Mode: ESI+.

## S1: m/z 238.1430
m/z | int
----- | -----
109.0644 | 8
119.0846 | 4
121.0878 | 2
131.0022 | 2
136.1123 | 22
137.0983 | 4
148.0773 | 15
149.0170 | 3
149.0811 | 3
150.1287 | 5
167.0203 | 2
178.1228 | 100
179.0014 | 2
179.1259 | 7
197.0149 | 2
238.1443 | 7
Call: Ion C13H20NO3+, likely [M+H]+ of C13H19NO3; structure open. Confidence 0.85. Elutes at 325 s.
Peaks:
- 109.0644 = C7H9O+ loss of C6H11NO2
- 136.1123 = C9H14N+ loss of C4H6O3
- 150.1287 = C10H16N+ loss of C3H4O3
- 178.1228 = C11H16NO+ loss of C2H4O2
- 238.1443 = C13H20NO3+ (precursor)

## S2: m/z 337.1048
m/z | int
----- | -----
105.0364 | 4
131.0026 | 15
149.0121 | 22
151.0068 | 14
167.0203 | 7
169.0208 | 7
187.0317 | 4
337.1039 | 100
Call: Composition C18H18NaO5+; not identified further. This ion alone may not settle the call. Elutes at 352 s.

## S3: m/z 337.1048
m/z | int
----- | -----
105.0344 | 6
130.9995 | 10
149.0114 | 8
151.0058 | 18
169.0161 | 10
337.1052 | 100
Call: Composition C18H18NaO5+; not identified further. This ion alone may not settle the call. Elutes at 382 s.

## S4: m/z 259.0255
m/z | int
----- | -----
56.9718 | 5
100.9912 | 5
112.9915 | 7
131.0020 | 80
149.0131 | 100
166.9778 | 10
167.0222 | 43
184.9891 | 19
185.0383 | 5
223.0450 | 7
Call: Likely metal adduct ion. Confidence 0.82. Elutes at 415 s.

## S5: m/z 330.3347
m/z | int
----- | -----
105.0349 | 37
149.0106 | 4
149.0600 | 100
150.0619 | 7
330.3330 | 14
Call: Tentative composition C20H44NO2+. This scan alone may not settle the call. Elutes at 429 s.

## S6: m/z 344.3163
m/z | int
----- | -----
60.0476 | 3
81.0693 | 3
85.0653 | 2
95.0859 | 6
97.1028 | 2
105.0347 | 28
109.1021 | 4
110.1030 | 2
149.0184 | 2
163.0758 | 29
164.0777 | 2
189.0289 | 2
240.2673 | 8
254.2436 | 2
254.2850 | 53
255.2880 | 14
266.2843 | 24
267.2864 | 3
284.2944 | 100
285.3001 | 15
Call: A weak lead: Cer 20:0;O2, C20H41NO3, [M+H]+. Confidence 0.62. Elutes at 435 s.
Peaks:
- 95.0859 = C7H11+
- 109.1021 = C8H13+
- 254.2850 = C17H36N+ loss of C3H6O3
- 266.2843 = C18H36N+ loss of C2H6O3
- 284.2944 = C18H38NO+ loss of C2H4O2

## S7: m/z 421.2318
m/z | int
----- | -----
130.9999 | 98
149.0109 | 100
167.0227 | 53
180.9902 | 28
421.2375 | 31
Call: Composition C18H39NaO7P+; not identified further. This scan alone may not settle the call. Some main peaks are unassigned, so the spectrum may be mixed. Elutes at 441 s.

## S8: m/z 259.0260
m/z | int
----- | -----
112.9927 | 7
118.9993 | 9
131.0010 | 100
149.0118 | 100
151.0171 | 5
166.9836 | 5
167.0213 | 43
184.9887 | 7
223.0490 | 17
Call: Likely metal adduct ion. Confidence 0.82. Elutes at 447 s.

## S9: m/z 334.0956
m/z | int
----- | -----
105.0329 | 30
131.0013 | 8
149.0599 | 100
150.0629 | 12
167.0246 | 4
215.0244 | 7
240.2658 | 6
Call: Ranked ion formulas (unconfirmed): C15H17N3O4P+, score 0.17. Elutes at 458 s.

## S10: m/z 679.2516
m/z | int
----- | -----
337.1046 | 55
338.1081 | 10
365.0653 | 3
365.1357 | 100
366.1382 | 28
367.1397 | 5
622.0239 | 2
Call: Ranked ion formulas (unconfirmed): C33H44O13P+, score 0.24; C38H40NaO10+, score 0.08. Elutes at 484 s.

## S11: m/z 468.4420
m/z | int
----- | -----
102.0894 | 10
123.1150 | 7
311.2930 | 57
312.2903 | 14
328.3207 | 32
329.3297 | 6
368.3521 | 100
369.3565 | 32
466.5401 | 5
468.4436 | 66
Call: [M+H]+ of C29H57NO3; a weak lead is CCCCCCCCCCCCCCCCCC(=O)OCCN1C(C)(C)CC(O)CC1(C)C or something close to it. Confidence 0.63. Elutes at 509 s.
Candidates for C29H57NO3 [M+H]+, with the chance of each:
- CCCCCCCCCCCCCCCCCC(=O)OCCN1C(C)(C)CC(O)CC1(C)C: 63%
- none of these: 37%
Peaks:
- 312.2903 = C19H38NO2+ loss of C10H20O
- 328.3207 = C20H42NO2+ loss of C9H16O
- 368.3521 = C23H46NO2+ loss of C6H12O
- 468.4436 = C29H58NO3+ (precursor)

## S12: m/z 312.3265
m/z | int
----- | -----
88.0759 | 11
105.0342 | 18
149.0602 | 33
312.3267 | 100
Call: Composition C20H42NO+; not identified further. This scan alone may not settle the call. Elutes at 564 s.

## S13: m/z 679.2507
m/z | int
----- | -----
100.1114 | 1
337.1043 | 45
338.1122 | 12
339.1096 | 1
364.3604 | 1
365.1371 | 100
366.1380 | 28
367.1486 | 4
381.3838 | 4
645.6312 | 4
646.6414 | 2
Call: Ranked ion formulas (unconfirmed): C35H39N2O12+, score 0.09. Elutes at 580 s.

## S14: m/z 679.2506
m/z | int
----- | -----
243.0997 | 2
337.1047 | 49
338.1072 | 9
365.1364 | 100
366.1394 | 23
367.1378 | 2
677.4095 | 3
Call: Ranked ion formulas (unconfirmed): C38H40NaO10+, score 0.29. Elutes at 674 s.

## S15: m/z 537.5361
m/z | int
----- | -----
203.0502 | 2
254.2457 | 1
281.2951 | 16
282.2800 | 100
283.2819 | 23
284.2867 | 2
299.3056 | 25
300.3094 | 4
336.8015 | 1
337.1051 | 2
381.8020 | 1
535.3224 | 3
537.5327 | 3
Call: [M+H]+ of C34H68N2O2; a weak lead is N-[2-(hexadecanoylamino)ethyl]hexadecanamide, CCCCCCCCCCCCCCCC(=O)NCCNC(=O)CCCCCCCCCCCCCCC or something close to it. Likely class: Fatty Acyls. Confidence 0.68. Elutes at 718 s.
Candidates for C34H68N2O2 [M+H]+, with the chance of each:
- N-[2-(hexadecanoylamino)ethyl]hexadecanamide, CCCCCCCCCCCCCCCC(=O)NCCNC(=O)CCCCCCCCCCCCCCC: 68%
- none of these: 32%
Peaks:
- 281.2951 = C18H37N2+
- 282.2800 = C18H36NO+
- 299.3056 = C18H39N2O+
- 537.5327 = C34H69N2O2+ (precursor)

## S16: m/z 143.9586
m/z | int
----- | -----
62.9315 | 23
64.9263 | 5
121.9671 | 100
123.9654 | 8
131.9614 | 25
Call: Likely inorganic or metal-containing ion. Confidence 0.80. Elutes at 724 s.

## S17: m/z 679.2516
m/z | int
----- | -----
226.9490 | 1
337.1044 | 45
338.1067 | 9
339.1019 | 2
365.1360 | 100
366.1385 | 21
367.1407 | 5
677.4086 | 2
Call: Ranked ion formulas (unconfirmed): C38H40NaO10+, score 0.12. Elutes at 737 s.

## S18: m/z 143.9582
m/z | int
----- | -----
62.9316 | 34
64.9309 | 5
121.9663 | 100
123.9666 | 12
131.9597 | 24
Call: Likely inorganic or metal-containing ion. Confidence 0.80. Elutes at 754 s.

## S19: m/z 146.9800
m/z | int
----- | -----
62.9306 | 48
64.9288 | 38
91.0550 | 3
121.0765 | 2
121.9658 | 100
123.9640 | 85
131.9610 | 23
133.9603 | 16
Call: Likely inorganic or metal-containing ion. Confidence 0.80. Elutes at 788 s.

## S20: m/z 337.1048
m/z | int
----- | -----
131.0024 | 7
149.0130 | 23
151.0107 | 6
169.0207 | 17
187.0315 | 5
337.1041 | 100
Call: Composition C18H18NaO5+; not identified further. This ion alone may not settle the call. Elutes at 834 s.

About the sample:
Source given for the study: food fermentation metagenome
MS platform: maXis
Preparation in this study: Ethanol extraction of fermented liquids; C18 reversed-phase UHPLC, Bruker maXis Impact, positive polarity LC-MS/MS.
Setting: beverage
Material: beverage_nondairy_fermented_tea_flavored
Extract: ethanol
Food ontology: kombucha
Method: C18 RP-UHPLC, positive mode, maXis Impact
Data set: GFOP - Food - Plate3 fermentedLQ
Accession: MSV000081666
